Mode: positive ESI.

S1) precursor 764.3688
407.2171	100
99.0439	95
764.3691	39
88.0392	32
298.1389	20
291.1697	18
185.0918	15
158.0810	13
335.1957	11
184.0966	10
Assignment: By mass alone: 158.0810 C7H12NO3+, 99.0439 C5H7O2+, 88.0392 C3H6NO2+. No confident formula. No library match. Retention 3.3 min.

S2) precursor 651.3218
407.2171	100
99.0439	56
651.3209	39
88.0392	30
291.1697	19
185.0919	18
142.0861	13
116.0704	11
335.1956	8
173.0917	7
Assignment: By mass alone: 173.0917 C7H13N2O3+, 142.0861 C7H12NO2+, 116.0704 C5H10NO2+, 99.0439 C5H7O2+, 88.0392 C3H6NO2+. No confident formula. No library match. Retention 3.3 min.

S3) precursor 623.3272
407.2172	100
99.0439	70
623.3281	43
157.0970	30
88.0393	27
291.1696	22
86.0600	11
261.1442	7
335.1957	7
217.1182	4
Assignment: By mass alone: 157.0970 C7H13N2O2+, 99.0439 C5H7O2+, 88.0393 C3H6NO2+, 86.0600 C4H8NO+. Ranked ion formulas (unconfirmed): C30H47N4O10+, score 0.12. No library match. Retention 3.3 min.

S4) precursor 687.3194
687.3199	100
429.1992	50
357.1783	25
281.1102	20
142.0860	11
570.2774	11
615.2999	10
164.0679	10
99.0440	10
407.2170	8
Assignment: By mass alone: 142.0860 C7H12NO2+, 99.0440 C5H7O2+. No confident formula. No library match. Retention 3.4 min.

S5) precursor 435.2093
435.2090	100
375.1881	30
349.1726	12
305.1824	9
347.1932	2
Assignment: C20H32N2NaO7+; most likely C20H32N2O7 as [M+Na]+. No structure assigned. Another ion of the same compound would help confirm this. Retention 3.5 min.
Assigned peaks: 305.1824: C15H26N2NaO3+ | 347.1932: C17H28N2NaO4+ (loss of C3H4O3) | 349.1726: C16H26N2NaO5+ (loss of C4H6O2) | 375.1881: C18H28N2NaO5+ (loss of C2H4O2) | 435.2090: C20H32N2NaO7+ (precursor)

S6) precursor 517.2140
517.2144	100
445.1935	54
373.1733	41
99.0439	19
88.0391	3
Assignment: By mass alone: 99.0439 C5H7O2+, 88.0391 C3H6NO2+. Ranked ion formulas (unconfirmed): C24H34N2NaO9+, score 0.35. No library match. Retention 3.4 min.

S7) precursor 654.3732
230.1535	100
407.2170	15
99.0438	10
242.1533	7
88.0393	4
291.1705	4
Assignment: By mass alone: 99.0438 C5H7O2+. Ranked ion formulas (unconfirmed): C34H57NO9P+, score 0.24. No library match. Retention 3.5 min.

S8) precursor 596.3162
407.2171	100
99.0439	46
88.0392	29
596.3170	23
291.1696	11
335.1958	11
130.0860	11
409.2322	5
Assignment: By mass alone: 130.0860 C6H12NO2+, 99.0439 C5H7O2+, 88.0392 C3H6NO2+. Ranked ion formulas (unconfirmed): C29H46N3O10+, score 0.35. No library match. Retention 3.5 min.

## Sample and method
Source: Homo sapiens
MS platform: Q Exactive
Method: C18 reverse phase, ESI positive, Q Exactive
Clinical group: no disease reported
Extract: methanol-water (1:1)
Material: tooth powder
Data set: phase2 1000 teeth
Repository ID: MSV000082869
